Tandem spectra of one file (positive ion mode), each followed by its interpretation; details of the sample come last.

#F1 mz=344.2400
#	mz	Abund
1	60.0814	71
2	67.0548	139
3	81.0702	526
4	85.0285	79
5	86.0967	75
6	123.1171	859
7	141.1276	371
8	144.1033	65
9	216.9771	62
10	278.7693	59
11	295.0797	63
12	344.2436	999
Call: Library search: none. No confident formula. Fragments with one fitting formula: 141.1276 C9H17O+, 123.1171 C9H15+, 86.0967 C5H12N+, 85.0285 C4H5O2+, 81.0702 C6H9+, 67.0548 C5H7+, 60.0814 C3H10N+. It comes off at 4.0 min.

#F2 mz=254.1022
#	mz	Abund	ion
1	70.0655	171	C4H8N+
2	84.0810	60	C5H10N+
3	86.0968	142	C5H12N+
4	110.0714	126
5	119.0494	50	C8H7O+
6	120.0810	44	C8H10N+ phenylalanine immonium
7	123.0438	49	C7H7O2+
8	136.0758	999	C8H10NO+ tyrosine immonium
9	156.0783	41
10	165.0549	47	C9H9O3+
11	195.1133	52
12	208.0973	436	C11H14NO3+
Call: Likely N-Lactoyl-tyrosine (N-Lac-Tyr), CC(O)C(=O)NC(Cc1ccc(O)cc1)C(=O)O (C12H15NO5, [M+H]+). Likely class: Carboxylic acids and derivatives. Confidence 0.85. It comes off at 1.5 min.
Possible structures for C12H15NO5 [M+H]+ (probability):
N-Lactoyl-tyrosine (N-Lac-Tyr), CC(O)C(=O)NC(Cc1ccc(O)cc1)C(=O)O: 85%
none of these: 15%

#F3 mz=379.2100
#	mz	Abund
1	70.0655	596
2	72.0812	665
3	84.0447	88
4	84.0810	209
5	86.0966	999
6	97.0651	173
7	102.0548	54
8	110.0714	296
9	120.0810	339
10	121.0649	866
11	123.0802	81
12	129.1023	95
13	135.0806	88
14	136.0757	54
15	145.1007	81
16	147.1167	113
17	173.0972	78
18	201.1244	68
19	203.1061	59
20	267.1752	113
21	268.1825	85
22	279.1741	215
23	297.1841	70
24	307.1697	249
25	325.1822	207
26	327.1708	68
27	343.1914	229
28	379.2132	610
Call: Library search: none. No confident formula. Fragments with one fitting formula: 147.1167 C11H15+, 145.1007 C11H13+, 136.0757 C8H10NO+, 135.0806 C9H11O+, 121.0649 C8H9O+, 120.0810 C8H10N+, 110.0714 C5H8N3+, 102.0548 C4H8NO2+, 97.0651 C6H9O+, 86.0966 C5H12N+, 84.0810 C5H10N+, 84.0447 C4H6NO+, 72.0812 C4H10N+, 70.0655 C4H8N+. Possible markers: 120.0810 (phenylalanine immonium), 110.0714 (histidine immonium), 86.0966 (leucine or isoleucine immonium). It comes off at 3.3 min.

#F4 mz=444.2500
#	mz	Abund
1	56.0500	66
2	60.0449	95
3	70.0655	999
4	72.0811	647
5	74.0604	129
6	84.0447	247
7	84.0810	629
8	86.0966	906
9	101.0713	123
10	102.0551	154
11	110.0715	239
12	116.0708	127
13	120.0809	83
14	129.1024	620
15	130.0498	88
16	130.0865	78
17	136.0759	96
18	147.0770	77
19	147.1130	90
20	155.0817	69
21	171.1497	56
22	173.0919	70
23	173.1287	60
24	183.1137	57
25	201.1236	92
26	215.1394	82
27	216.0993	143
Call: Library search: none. Ranked ion formulas (unconfirmed): C24H34N3O5+, score 0.54. Top candidate: [M+H]+ of C24H33N3O5. Assuming C24H34N3O5+: fragment formulas: 215.1394 C10H19N2O3+, 201.1236 C9H17N2O3+, 183.1137 C9H15N2O2+, 173.1287 C8H17N2O2+, 173.0919 C7H13N2O3+, 171.1497 C9H19N2O+, 155.0817 C7H11N2O2+, 147.1130 C6H15N2O2+, 147.0770 C5H11N2O3+, 136.0759 C8H10NO+, 130.0865 C6H12NO2+, 130.0498 C5H8NO3+, 120.0809 C8H10N+, 116.0708 C5H10NO2+, 110.0715 C5H8N3+, 102.0551 C4H8NO2+, 101.0713 C4H9N2O+, 86.0966 C5H12N+, 84.0810 C5H10N+, 84.0447 C4H6NO+, 74.0604 C3H8NO+, 72.0811 C4H10N+, 70.0655 C4H8N+, 60.0449 C2H6NO+, 56.0500 C3H6N+. It comes off at 2.1 min.

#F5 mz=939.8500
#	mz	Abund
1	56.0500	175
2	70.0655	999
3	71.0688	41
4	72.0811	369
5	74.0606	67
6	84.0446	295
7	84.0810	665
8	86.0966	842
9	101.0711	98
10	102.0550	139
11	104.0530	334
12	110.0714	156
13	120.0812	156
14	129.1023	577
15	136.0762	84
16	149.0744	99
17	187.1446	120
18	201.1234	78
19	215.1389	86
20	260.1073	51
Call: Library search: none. No confident formula. Fragments with one fitting formula: 136.0762 C8H10NO+, 120.0812 C8H10N+, 110.0714 C5H8N3+, 102.0550 C4H8NO2+, 101.0711 C4H9N2O+, 86.0966 C5H12N+, 84.0810 C5H10N+, 84.0446 C4H6NO+, 74.0606 C3H8NO+, 72.0811 C4H10N+, 70.0655 C4H8N+, 56.0500 C3H6N+. Possible markers: 120.0812 (phenylalanine immonium), 110.0714 (histidine immonium), 86.0966 (leucine or isoleucine immonium). It comes off at 3.7 min.

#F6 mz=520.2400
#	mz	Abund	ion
1	60.0448	63	C2H6NO+
2	70.0655	715	C4H8N+
3	72.0812	407	C4H10N+
4	84.0446	269	C4H6NO+
5	84.0810	699	C5H10N+
6	86.0966	782	C5H12N+
7	98.0601	81	C5H8NO+
8	101.0715	67	C4H9N2O+
9	102.0552	697	C4H8NO2+
10	104.0529	248
11	110.0715	213	C5H8N3+
12	120.0812	90	C8H10N+
13	129.1024	999
14	130.0862	449	C6H12NO2+
15	136.0760	110	C8H10NO+
16	146.0636	332
17	147.1128	379	C6H15N2O2+
18	173.1292	161	C8H17N2O2+
19	174.0583	324
20	187.1080	63	C8H15N2O3+
21	201.1237	99	C9H17N2O3+
22	215.1394	73	C10H19N2O3+
23	217.0829	106
24	218.1497	337	C9H20N3O3+
25	244.1660	219	C11H22N3O3+
26	314.0990	74
27	329.1826	63
28	520.2440	307	C22H35N5NaO8+ (precursor)
Call: Tentative composition C22H35N5NaO8+. This ion alone may not settle the call. Confidence 0.53. It comes off at 0.6 min.

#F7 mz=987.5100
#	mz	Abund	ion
1	56.0500	195	C3H6N+
2	70.0655	461	C4H8N+
3	72.0812	224	C4H10N+
4	74.0605	222	C3H8NO+
5	84.0446	337	C4H6NO+
6	84.0810	531	C5H10N+
7	86.0966	999	C5H12N+
8	87.0555	132	C3H7N2O+
9	87.0999	45
10	101.0708	47	C4H9N2O+
11	102.0552	123	C4H8NO2+
12	104.0531	139	C4H10NS+
13	110.0715	111
14	120.0808	248	C8H10N+
15	129.1024	584
16	136.0762	121	C8H10NO+
17	174.0593	44	C7H12NO2S+
18	187.1451	44	C9H19N2O2+
Call: Tentative composition C52H79N2O12S2+. This ion alone may not settle the call. Confidence 0.70. It comes off at 4.3 min.

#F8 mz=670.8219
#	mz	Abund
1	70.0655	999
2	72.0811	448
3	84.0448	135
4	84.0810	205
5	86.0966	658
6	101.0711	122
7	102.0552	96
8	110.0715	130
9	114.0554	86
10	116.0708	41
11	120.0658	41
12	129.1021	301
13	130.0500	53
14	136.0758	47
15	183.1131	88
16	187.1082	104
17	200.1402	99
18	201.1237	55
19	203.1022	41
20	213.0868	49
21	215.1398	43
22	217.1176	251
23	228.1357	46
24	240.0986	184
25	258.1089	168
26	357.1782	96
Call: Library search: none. No confident formula. Fragments with one fitting formula: 130.0500 C5H8NO3+, 114.0554 C5H8NO2+, 110.0715 C5H8N3+, 102.0552 C4H8NO2+, 101.0711 C4H9N2O+, 86.0966 C5H12N+, 84.0810 C5H10N+, 84.0448 C4H6NO+, 72.0811 C4H10N+, 70.0655 C4H8N+. Possible markers: 86.0966 (leucine or isoleucine immonium), 84.0810 (lysine or pipecolate immonium), 70.0655 (proline immonium). It comes off at 2.5 min.

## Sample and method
Organism: Mus musculus
MS platform: Q Exactive
Study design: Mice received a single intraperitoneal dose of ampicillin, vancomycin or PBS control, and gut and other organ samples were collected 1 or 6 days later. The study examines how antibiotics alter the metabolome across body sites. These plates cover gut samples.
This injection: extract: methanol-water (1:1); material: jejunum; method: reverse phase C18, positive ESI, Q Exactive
Project: ABX 3D Mouse Plates 1-16
Tags: 3DMouse
